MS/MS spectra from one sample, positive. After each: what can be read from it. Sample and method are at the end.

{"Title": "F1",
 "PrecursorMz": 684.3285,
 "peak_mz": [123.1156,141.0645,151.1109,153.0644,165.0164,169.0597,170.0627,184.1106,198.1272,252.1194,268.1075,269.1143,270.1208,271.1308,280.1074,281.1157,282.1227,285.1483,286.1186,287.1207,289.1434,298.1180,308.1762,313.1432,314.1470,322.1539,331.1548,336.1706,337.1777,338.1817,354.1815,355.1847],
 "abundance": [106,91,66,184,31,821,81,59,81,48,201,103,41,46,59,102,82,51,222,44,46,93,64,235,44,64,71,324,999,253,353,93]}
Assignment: By mass alone: 151.1109 C10H15O+, 141.0645 C6H9N2O2+, 123.1156 C9H15+. Observed at 344 s.

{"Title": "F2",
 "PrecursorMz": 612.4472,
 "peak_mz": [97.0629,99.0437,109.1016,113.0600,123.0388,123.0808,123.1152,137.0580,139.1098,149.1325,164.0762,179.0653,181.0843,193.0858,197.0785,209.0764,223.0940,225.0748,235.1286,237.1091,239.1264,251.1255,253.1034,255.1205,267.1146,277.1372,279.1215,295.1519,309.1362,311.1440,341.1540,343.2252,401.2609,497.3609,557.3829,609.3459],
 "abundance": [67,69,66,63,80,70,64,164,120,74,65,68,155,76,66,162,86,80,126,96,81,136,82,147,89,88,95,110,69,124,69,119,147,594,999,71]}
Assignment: The ion is C34H62NO8+. This ion alone may not settle the call. Some main peaks are unassigned, so the spectrum may be mixed. Observed at 360 s.

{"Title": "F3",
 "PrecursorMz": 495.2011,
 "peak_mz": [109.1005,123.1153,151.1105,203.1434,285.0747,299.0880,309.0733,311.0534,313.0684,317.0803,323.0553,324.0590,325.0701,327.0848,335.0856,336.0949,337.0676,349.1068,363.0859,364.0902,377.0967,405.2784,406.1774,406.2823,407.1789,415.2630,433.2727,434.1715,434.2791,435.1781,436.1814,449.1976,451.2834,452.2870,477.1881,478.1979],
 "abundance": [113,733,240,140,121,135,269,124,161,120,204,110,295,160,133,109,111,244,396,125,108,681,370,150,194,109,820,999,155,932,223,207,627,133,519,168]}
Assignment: Mass differences fit H2O to 477.1881, C2H4O2 to 435.1781. By mass alone: 123.1153 C9H15+, 109.1005 C8H13+. Observed at 326 s.

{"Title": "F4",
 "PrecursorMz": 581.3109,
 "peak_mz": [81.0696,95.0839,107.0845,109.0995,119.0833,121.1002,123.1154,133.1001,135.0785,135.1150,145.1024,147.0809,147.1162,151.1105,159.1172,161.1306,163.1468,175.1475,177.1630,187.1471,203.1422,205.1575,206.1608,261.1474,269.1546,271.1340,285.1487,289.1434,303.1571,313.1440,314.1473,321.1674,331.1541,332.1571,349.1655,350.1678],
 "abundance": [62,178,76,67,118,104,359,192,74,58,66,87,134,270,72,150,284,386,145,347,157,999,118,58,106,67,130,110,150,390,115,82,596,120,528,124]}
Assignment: By mass alone: 163.1468 C12H19+, 161.1306 C12H17+, 147.1162 C11H15+, 135.1150 C10H15+, 133.1001 C10H13+, 123.1154 C9H15+, 121.1002 C9H13+, 109.0995 C8H13+, 107.0845 C8H11+, 95.0839 C7H11+, 81.0696 C6H9+. Candidate ion formulas, none certain: C31H49O8S+ (97% of fragment height). Observed at 331 s.

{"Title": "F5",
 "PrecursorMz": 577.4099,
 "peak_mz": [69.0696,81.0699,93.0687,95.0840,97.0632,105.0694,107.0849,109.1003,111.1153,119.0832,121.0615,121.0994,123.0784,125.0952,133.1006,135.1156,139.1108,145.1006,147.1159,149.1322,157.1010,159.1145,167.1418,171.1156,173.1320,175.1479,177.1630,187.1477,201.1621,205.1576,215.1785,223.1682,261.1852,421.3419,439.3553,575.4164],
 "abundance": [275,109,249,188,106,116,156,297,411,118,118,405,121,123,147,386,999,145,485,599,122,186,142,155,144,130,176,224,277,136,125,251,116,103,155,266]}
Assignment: Ion formula probably C34H57O7+. Observed at 359 s.
Peak assignments: 69.0696 C5H9+; 81.0699 C6H9+; 93.0687 C7H9+; 95.0840 C7H11+; 97.0632 C6H9O+; 105.0694 C8H9+; 107.0849 C8H11+; 109.1003 C8H13+; 111.1153 C8H15+; 121.0994 C9H13+; 123.0784 C8H11O+; 125.0952 C8H13O+; 133.1006 C10H13+; 135.1156 C10H15+; 139.1108 C9H15O+; 145.1006 C11H13+; 147.1159 C11H15+; 149.1322 C11H17+; 159.1145 C12H15+; 167.1418 C11H19O+; 171.1156 C13H15+; 173.1320 C13H17+; 177.1630 C13H21+; 187.1477 C14H19+; 201.1621 C15H21+; 205.1576 C14H21O+; 215.1785 C16H23+; 223.1682 C14H23O2+; 439.3553 C30H47O2+

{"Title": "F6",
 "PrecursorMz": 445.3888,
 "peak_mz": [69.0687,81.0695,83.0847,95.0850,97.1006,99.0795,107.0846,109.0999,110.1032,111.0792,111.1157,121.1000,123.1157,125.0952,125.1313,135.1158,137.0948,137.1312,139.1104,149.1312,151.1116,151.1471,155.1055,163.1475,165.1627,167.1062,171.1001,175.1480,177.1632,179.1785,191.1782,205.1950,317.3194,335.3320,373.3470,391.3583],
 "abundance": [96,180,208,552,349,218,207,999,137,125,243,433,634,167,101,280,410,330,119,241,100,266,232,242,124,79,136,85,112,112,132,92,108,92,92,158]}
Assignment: Ion C26H53O5+, likely [M+H]+ of C26H52O5; structure open. Observed at 336 s.
Peak assignments: 69.0687 C5H9+; 81.0695 C6H9+; 83.0847 C6H11+; 95.0850 C7H11+; 97.1006 C7H13+; 99.0795 C6H11O+; 107.0846 C8H11+; 109.0999 C8H13+; 111.0792 C7H11O+; 111.1157 C8H15+; 121.1000 C9H13+; 123.1157 C9H15+; 125.0952 C8H13O+; 125.1313 C9H17+; 135.1158 C10H15+; 137.0948 C9H13O+; 137.1312 C10H17+; 139.1104 C9H15O+; 149.1312 C11H17+; 151.1471 C11H19+; 155.1055 C9H15O2+; 163.1475 C12H19+; 165.1627 C12H21+; 167.1062 C10H15O2+; 171.1001 C9H15O3+; 177.1632 C13H21+; 179.1785 C13H23+; 191.1782 C14H23+; 317.3194 C23H41+

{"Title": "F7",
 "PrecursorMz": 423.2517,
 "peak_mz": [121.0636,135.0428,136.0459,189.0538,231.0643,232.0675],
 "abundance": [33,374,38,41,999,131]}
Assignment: Ion formula probably C27H35O4+. Observed at 346 s.
Peak assignments: 135.0428 C8H7O2+; 189.0538 C11H9O3+; 231.0643 C13H11O4+
Possible structures for C27H34O4 [M+H]+ (probability): Arisugacin Q, COc1ccc(-c2cc(O)c(CC=C(C)CCC=C(C)CCC=C(C)C)c(=O)o2)cc1 0.33; other 0.67

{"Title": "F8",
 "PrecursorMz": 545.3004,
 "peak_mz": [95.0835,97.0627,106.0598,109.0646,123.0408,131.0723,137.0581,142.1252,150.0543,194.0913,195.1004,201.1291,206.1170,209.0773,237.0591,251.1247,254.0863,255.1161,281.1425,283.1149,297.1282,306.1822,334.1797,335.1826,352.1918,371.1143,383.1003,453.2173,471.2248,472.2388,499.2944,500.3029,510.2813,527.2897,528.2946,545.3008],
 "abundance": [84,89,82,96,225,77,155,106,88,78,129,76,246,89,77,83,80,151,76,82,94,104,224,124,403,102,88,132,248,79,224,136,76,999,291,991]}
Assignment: Mass differences fit CH2O2 to 499.2944. By mass alone: 109.0646 C7H9O+. Observed at 336 s.

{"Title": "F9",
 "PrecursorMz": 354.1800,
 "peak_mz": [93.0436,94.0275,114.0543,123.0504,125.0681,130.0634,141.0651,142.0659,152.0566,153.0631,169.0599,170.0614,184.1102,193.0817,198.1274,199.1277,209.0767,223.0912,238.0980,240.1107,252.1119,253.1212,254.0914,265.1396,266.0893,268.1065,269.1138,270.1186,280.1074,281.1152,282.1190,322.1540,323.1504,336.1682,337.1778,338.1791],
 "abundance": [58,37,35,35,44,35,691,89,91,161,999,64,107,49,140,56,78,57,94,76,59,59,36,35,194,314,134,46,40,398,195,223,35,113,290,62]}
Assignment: Reads as calcium adduct ion (CaC16H30N2O4+). Observed at 363 s.

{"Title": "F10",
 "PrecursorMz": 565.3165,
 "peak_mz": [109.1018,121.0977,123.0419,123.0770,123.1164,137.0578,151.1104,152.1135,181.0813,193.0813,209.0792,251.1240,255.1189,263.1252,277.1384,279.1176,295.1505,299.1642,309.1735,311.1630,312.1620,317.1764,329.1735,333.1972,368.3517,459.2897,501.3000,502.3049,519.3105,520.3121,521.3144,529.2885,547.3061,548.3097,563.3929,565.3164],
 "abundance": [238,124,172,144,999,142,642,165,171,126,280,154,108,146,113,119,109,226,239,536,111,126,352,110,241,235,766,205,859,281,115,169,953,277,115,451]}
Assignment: Mass differences fit CH2O2 to 519.3105, CH2O2 + H2O to 501.3000. By mass alone: 123.1164 C9H15+. Observed at 343 s.

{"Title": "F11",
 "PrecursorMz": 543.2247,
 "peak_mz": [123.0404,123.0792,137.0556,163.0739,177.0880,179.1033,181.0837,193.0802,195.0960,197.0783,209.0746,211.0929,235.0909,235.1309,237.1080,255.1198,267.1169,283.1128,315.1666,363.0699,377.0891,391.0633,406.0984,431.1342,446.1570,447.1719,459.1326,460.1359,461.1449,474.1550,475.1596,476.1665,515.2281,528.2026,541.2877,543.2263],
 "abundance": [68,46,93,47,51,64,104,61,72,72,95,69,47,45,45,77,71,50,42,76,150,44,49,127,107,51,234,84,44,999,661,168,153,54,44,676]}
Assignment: Mass differences fit CO to 515.2281, C5H8 to 475.1596. Observed at 347 s.

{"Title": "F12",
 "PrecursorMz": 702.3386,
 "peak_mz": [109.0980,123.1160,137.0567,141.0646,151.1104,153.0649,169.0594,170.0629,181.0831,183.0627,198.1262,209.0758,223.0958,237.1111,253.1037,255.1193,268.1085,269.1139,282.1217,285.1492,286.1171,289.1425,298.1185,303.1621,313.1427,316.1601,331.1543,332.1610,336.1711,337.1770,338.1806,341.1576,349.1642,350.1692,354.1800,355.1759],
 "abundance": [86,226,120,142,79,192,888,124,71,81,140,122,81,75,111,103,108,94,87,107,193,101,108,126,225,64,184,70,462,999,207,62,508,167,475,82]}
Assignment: By mass alone: 141.0646 C6H9N2O2+, 123.1160 C9H15+. Candidate ion formulas, none certain: C40H52N3O4S2+ (100% of fragment height). Observed at 356 s.

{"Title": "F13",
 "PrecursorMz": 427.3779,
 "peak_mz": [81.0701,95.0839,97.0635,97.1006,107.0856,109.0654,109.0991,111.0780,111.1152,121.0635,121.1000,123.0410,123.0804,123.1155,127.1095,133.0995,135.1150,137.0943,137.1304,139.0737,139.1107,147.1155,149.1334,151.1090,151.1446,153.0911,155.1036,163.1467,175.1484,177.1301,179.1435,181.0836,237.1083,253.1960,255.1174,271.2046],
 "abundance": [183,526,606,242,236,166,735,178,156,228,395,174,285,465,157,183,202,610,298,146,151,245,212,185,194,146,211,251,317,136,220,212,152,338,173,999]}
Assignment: Ion formula probably C26H51O4+. This ion alone may not settle the call. Observed at 338 s.

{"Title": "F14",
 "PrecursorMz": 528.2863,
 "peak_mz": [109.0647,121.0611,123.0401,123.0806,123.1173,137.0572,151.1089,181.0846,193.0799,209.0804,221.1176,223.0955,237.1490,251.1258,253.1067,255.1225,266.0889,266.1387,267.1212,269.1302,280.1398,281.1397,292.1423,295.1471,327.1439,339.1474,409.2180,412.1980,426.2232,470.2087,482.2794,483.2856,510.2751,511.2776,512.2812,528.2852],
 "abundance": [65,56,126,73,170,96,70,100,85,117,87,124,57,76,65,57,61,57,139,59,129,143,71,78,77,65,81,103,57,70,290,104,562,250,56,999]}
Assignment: Mass differences fit H2O to 510.2751, CH2O2 to 482.2794. By mass alone: 109.0647 C7H9O+. Observed at 352 s.

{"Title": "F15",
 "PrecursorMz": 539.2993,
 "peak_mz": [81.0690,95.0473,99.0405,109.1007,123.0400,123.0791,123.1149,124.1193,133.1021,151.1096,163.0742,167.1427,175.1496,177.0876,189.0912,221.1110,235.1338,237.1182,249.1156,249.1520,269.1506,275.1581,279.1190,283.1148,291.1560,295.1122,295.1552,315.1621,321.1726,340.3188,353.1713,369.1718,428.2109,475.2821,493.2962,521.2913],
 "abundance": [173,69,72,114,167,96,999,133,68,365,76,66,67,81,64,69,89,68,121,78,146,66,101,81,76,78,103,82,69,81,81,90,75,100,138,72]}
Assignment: Ion formula probably C32H43O7+. Observed at 326 s.
Peak assignments: 81.0690 C6H9+; 109.1007 C8H13+; 123.0791 C8H11O+; 123.1149 C9H15+; 151.1096 C10H15O+; 163.0742 C10H11O2+; 167.1427 C11H19O+; 269.1506 C18H21O2+; 279.1190 C15H19O5+; 283.1148 C14H19O6+; 291.1560 C17H23O4+; 353.1713 C22H25O4+; 475.2821 C31H39O4+ loss of CH2O2 + H2O

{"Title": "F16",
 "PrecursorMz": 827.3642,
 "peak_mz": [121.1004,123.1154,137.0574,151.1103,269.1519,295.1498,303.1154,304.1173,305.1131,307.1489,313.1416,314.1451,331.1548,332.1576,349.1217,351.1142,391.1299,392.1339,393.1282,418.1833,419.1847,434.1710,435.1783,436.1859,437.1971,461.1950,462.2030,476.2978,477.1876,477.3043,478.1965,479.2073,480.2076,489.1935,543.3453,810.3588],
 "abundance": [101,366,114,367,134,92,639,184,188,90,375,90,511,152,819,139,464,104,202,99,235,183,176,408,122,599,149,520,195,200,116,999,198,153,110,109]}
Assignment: By mass alone: 123.1154 C9H15+, 121.1004 C9H13+. Observed at 352 s.

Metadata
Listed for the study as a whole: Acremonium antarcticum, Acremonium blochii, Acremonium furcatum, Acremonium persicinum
Instrument: impact HD
Preparation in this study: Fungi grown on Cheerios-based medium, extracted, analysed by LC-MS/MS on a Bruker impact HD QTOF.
Medium: Cheerios-based medium
Method: LC-MS/MS, Bruker impact HD
Data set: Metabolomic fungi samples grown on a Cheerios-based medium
Tags: Metabolomic, fungi, Microbes, Cheerios
